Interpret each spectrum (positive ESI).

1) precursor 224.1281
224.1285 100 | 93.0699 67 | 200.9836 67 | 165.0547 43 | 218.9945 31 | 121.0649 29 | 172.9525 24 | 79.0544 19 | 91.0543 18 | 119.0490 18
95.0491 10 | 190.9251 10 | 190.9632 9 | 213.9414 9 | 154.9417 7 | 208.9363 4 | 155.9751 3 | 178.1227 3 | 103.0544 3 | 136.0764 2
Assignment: Best ion formula, uncertain: C12H18NO3+. Elutes at 6.7 min.
Assigned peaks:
- 224.1285 precursor
- 178.1227 C11H16NO+ (CH2O2 lost)
- 165.0547 C9H9O3+ (C3H9N lost)
- 121.0649 C8H9O+
- 119.0490 C8H7O+
- 95.0491 C6H7O+
- 93.0699 C7H9+
- 91.0543 C7H7+
- 79.0544 C6H7+

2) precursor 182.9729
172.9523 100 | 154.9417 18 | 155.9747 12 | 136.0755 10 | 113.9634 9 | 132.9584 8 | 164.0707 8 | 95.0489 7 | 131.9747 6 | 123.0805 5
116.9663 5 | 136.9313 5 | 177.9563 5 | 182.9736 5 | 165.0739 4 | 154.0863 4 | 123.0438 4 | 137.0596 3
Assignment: Reads as inorganic or metal-containing ion. Elutes at 7.0 min.

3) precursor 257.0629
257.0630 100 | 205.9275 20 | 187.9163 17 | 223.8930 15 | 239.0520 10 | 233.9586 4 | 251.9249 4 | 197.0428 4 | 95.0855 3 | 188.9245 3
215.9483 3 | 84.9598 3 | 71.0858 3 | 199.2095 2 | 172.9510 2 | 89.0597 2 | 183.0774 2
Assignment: Ion formula C9H14NaO7+; adduct and structure open. A better scan would help confirm this. Elutes at 6.9 min.

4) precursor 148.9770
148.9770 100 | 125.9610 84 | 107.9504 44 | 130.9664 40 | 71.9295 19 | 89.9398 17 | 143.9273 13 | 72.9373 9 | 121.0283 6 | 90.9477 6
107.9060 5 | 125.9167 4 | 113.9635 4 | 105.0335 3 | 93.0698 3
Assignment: Reads as inorganic or metal-containing ion. Elutes at 6.9 min.

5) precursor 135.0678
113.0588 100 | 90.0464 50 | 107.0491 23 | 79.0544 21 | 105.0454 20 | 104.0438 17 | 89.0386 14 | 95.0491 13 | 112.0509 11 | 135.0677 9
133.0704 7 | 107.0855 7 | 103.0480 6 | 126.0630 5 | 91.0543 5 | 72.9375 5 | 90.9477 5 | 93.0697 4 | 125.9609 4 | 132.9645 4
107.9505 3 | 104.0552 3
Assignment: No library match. Formula: undetermined. Mass differences fit CH3NO to 90.0464. Fragments with one fitting formula: 107.0491 C7H7O+, 105.0454 C6H5N2+, 95.0491 C6H7O+, 91.0543 C7H7+, 89.0386 C7H5+, 79.0544 C6H7+. Elutes at 7.3 min.

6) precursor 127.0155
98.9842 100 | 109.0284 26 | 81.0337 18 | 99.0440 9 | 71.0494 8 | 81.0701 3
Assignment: Likely Ethyl dihydrogen phosphate, CCOP(=O)(O)O (C2H7O4P, [M+H]+). Elutes at 7.3 min.
Assigned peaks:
- 98.9842 H4O4P+ (C2H4 lost)
Possible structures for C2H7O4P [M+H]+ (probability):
- Ethyl dihydrogen phosphate, CCOP(=O)(O)O: 0.79
- not listed: 0.21

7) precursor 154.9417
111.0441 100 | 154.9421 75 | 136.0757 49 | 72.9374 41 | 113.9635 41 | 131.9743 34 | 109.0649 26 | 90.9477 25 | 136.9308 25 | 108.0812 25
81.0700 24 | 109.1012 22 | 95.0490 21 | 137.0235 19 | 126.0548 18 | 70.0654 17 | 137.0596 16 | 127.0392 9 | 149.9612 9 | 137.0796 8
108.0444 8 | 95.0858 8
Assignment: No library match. Formula: undetermined. Mass differences fit H2O to 136.9308. Elutes at 6.8 min.

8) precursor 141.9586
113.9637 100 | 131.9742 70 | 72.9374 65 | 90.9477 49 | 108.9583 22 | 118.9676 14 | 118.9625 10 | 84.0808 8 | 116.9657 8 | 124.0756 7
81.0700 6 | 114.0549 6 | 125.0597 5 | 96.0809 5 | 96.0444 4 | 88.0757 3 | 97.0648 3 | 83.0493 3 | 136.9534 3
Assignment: Reads as inorganic or metal-containing ion. Elutes at 7.1 min.

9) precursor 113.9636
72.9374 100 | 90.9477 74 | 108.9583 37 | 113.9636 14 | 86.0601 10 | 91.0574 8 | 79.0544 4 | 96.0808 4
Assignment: Reads as iron adduct ion (FeC2H4NO+). Elutes at 6.8 min.

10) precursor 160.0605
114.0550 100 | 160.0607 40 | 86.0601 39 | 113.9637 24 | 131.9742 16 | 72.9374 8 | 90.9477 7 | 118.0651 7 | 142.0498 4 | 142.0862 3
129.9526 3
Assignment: Ion formula C6H10NO4+; adduct and structure open. A better scan would help confirm this. Elutes at 6.9 min.
Assigned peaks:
- 160.0607 precursor
- 114.0550 C5H8NO2+ (CH2O2 lost)
- 86.0601 C4H8NO+ (C2H2O3 lost)
Possible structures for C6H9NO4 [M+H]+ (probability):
- 5-hydroxy-6-oxopiperidine-2-carboxylic acid, O=C1NC(C(=O)O)CCC1O: 0.16
- 2-iminohexanedioic acid, N=C(CCCC(=O)O)C(=O)O: 0.15
- O=C(O)C1CCC(C(=O)O)N1: 0.13
- not listed: 0.56

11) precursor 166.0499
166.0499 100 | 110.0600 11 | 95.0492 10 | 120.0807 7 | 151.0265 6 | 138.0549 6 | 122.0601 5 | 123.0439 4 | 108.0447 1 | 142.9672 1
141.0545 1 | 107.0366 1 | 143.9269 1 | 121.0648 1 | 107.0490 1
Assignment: Ion C8H8NO3+, likely [M+H]+ of C8H7NO3; structure open. Elutes at 7.0 min.
Assigned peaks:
- 166.0499 precursor
- 151.0265 C7H5NO3+•
- 138.0549 C7H8NO2+ (CO lost)
- 123.0439 C7H7O2+ (HNCO lost)
- 122.0601 C7H8NO+ (CO2 lost)
- 110.0600 C6H8NO+ (C2O2 lost)
- 108.0447 C6H6NO+ (C2H2O2 lost)
- 107.0490 C7H7O+ (CHNO2 lost)
- 95.0492 C6H7O+ (C2HNO2 lost)
Possible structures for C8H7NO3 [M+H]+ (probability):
- Coixol, COc1ccc2nc(O)oc2c1: 0.45
- 5-methoxy-3H-1,3-benzoxazol-2-one, COc1ccc2oc(=O)[nH]c2c1: 0.11
- not listed: 0.44

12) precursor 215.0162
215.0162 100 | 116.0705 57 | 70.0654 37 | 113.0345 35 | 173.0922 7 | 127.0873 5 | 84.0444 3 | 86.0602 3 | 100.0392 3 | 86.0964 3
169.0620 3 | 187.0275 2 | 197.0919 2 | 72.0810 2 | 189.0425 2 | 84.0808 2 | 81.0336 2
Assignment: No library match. Formula: undetermined. Elutes at 7.3 min.

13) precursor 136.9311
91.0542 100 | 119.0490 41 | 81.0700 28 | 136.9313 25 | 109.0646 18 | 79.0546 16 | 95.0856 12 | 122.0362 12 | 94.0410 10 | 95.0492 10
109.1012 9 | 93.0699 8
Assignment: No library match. Formula: undetermined. Elutes at 7.0 min.

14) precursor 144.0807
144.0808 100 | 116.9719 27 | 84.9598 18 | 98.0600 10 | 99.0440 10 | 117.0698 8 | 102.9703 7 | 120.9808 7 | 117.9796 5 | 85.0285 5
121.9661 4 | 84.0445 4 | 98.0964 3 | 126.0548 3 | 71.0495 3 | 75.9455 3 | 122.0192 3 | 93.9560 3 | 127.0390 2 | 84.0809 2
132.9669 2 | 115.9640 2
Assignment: Best ion formula, uncertain: C10H10N+. Elutes at 6.7 min.

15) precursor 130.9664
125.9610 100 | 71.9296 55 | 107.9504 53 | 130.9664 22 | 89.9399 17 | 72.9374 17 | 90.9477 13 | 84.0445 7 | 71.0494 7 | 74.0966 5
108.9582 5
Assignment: Reads as inorganic or metal-containing ion. Elutes at 7.3 min.

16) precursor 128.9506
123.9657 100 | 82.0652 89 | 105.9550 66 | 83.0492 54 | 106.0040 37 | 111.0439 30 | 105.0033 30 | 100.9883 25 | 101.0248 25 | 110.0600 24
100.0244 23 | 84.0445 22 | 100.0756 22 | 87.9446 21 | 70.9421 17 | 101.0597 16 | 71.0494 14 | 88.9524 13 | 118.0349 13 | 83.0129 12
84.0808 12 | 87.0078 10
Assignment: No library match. Formula: undetermined. Elutes at 7.0 min.

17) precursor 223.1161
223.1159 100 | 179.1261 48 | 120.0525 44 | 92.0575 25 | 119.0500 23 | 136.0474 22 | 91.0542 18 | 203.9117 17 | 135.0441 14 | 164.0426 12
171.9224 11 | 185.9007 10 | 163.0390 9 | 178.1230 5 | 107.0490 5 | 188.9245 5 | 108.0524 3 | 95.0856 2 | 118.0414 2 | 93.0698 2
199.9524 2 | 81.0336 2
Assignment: Ion formula C12H16NO3+; adduct and structure open. What was isolated is the M+1 isotope of that ion. Elutes at 7.0 min.

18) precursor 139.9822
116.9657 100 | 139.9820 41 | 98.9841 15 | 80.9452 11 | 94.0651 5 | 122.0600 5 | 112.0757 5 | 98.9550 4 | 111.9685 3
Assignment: Reads as inorganic or metal-containing ion. A better scan would help confirm this. Elutes at 7.1 min.

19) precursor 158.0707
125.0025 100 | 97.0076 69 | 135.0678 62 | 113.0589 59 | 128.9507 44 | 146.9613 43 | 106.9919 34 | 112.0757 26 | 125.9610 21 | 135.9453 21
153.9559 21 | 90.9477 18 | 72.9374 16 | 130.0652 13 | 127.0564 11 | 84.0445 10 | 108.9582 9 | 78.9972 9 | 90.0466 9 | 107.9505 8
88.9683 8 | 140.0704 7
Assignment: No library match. Formula: undetermined. Fragments with one fitting formula: 130.0652 C9H8N+, 84.0445 C4H6NO+. Elutes at 7.2 min.

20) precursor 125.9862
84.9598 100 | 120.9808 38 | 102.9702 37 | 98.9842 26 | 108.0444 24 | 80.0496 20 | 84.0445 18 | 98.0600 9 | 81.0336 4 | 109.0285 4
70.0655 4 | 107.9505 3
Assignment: Reads as calcium adduct ion (CaC3H4NO2+). Elutes at 7.2 min.

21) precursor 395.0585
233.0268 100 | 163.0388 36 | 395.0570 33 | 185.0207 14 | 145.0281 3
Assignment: [M+Na]+ of C15H16O11; best candidate, uncertain: 2-O-caffeoylglucaric acid, O=C(C=Cc1ccc(O)c(O)c1)OC(C(=O)O)C(O)C(O)C(O)C(=O)O. Likely class: Organooxygen compounds. Elutes at 7.2 min.
Assigned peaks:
- 395.0570 precursor
- 233.0268 C6H10NaO8+
- 185.0207 C9H6NaO3+
- 163.0388 C9H7O3+
Possible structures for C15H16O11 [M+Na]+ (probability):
- 2-O-caffeoylglucaric acid, O=C(C=Cc1ccc(O)c(O)c1)OC(C(=O)O)C(O)C(O)C(O)C(=O)O: 0.60
- O=C(C=Cc1ccc(O)c(O)c1)OC(=O)C(O)C(O)C(O)C(O)C(=O)O: 0.04
- not listed: 0.36

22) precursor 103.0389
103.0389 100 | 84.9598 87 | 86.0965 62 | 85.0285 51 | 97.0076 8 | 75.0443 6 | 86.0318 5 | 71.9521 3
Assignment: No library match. Formula: undetermined. Mass differences fit H2O to 85.0285. Fragments with one fitting formula: 85.0285 C4H5O2+, 75.0443 C3H7O2+. Elutes at 6.8 min.

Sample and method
Organism: Solanum lycopersicum
Instrument: Q Exactive
This injection: method: Scherzo column, positive ESI, Q Exactive; extract: methanol-water (1:1); time: 2 days post planting; material: Seedling
Project: Tomato Endophyte Positive Mode
